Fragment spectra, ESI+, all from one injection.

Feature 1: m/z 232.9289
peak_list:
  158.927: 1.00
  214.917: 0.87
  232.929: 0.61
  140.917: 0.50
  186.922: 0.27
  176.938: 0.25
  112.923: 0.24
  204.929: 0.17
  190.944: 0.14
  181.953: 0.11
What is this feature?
Likely inorganic or metal-containing ion. This scan alone may not settle the call. Eluted at 762 s.

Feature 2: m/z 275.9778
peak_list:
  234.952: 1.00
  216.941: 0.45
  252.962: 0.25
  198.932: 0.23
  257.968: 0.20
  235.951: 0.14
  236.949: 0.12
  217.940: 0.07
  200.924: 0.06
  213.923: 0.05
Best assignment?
Likely inorganic or metal-containing ion. Eluted at 781 s.

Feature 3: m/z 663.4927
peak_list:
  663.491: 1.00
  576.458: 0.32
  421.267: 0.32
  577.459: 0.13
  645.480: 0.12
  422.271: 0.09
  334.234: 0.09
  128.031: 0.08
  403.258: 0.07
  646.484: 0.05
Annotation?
Tentatively Topostin D (D640), CCCCCCCCCCCCCC(CC(=O)NCC(=O)NC(CO)C(=O)O)OC(=O)CCCCCCCCCCCC(C)C or a related isomer (C36H68N2O7, [M+Na]+). Likely class: Carboxylic acids and derivatives. Eluted at 744 s.
Peak assignments: 128.031 C3H7NNaO3+ | 334.234 C18H33NNaO3+ | 403.258 C21H36N2NaO4+ | 421.267 C21H38N2NaO5+ | 645.480 C36H66N2NaO6+ (H2O lost) | 663.491 C36H68N2NaO7+ (precursor)
Structure candidates for C36H68N2O7 [M+Na]+, most likely first: CC(C)CCCCCCCCCCCC(=O)OC(CCCCCCCCCCC(C)C)CC(=O)NCC(=O)NC(CO)C(=O)O (0.30) | Topostin D (D640), CCCCCCCCCCCCCC(CC(=O)NCC(=O)NC(CO)C(=O)O)OC(=O)CCCCCCCCCCCC(C)C (0.11) | NAGlySer 15:0/16:0, CCCCCCCCCCCCCCC(=O)OC(CCCCCCCC)CCCCCCC(=O)NCC(=O)NC(CO)C(=O)O (0.04) | CC(C)CCCCCCCCCCCC(CC(=O)NCC(=O)NC(CO)C(=O)O)OC(=O)CCCCCCCCCCC(C)C (in silico) (0.03) | something else (0.52)

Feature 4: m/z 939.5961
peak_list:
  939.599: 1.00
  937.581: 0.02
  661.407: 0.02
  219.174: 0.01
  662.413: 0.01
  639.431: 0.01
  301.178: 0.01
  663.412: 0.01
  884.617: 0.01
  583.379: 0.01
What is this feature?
Best ion formula, uncertain: C56H84NaO10+. Eluted at 690 s.

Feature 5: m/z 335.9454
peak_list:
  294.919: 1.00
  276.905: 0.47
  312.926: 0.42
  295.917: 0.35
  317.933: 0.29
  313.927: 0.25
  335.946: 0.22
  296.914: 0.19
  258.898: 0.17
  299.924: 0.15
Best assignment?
Likely inorganic or metal-containing ion. Eluted at 775 s.

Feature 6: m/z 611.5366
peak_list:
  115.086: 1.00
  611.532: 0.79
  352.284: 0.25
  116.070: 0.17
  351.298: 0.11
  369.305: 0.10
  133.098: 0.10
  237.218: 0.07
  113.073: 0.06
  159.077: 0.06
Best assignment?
Likely formula C36H70N2O5 ([M+H]+, ion C36H71N2O5+). Likely class: Carboxylic acids and derivatives. Eluted at 756 s.
Peak assignments: 113.073 C5H9N2O+ | 115.086 C5H11N2O+ | 116.070 C5H10NO2+ | 133.098 C5H13N2O2+ | 159.077 C6H11N2O3+ | 351.298 C21H39N2O2+ | 352.284 C21H38NO3+ | 369.305 C22H41O4+ | 611.532 C36H71N2O5+ (precursor)
Structure candidates for C36H70N2O5 [M+H]+, most likely first: CCCCCCCCCCCCCC(CC(=O)NC(CCCN)C(=O)O)OC(=O)CCCCCCCCCCCC(C)C (in silico) (0.08) | CCCCCCCCCCCCCCC(=O)OC(CCCCCCCCCCCCC)CC(=O)NC(CCCN)C(=O)O (in silico) (0.03) | CC(C)CCCCCCCCCCCC(=O)OC(CCCCCCCCCCC(C)C)CC(=O)NC(CCCN)C(=O)O (in silico) (0.03) | something else (0.86)

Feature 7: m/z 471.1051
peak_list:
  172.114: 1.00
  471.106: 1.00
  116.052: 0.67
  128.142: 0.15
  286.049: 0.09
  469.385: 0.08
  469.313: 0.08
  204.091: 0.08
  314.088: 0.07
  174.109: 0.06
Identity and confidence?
Candidate ion formulas, none certain: C19H23N2O10S+ (score 0.08, explains 79%). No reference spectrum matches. Eluted at 696 s.

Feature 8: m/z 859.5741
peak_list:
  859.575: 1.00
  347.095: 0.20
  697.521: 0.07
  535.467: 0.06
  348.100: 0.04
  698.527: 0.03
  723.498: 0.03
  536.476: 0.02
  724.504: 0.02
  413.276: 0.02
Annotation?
Mass differences fit C6H10O5 to 697.521, C12H20O10 to 535.467. No confident formula. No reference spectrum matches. Eluted at 739 s.

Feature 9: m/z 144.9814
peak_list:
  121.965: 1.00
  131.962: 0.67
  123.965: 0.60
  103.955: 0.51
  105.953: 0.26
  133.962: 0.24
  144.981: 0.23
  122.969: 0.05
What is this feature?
Likely inorganic or metal-containing ion. Eluted at 734 s.

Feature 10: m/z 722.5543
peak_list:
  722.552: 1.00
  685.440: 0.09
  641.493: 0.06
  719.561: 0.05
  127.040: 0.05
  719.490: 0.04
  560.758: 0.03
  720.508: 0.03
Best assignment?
The ion is C40H77NNaO8+. This ion alone may not settle the call. Eluted at 723 s.

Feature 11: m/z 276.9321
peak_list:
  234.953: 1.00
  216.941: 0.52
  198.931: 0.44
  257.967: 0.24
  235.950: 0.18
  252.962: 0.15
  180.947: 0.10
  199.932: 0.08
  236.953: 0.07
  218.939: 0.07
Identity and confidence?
Likely inorganic or metal-containing ion. Eluted at 793 s.

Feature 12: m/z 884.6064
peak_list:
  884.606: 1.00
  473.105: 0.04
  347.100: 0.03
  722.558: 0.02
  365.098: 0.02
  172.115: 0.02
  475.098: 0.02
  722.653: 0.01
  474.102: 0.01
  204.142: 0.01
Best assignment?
Best ion formula, uncertain: C46H87NNaO13+. Eluted at 688 s.

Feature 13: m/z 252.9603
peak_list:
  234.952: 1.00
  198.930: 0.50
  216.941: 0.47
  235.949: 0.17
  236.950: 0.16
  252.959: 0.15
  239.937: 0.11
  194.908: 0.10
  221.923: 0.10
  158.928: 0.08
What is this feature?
Likely inorganic or metal-containing ion. Eluted at 808 s.

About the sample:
Mass spectrometer: maXis
Preparation in this study: Tooth scrapings extracted with 2:1:1 methanol-acetonitrile-water, sonicated, dried, redissolved in 80% methanol; UPLC Kinetex C18, maXis Q-TOF, positive ESI, m/z 50-2000, data-dependent MS/MS.
This injection: clinical group: chronic periodontitis; method: C18 reversed-phase UPLC, maXis Q-TOF, positive ESI; time: baseline (visit 1)
Data set: Periodontitis
MassIVE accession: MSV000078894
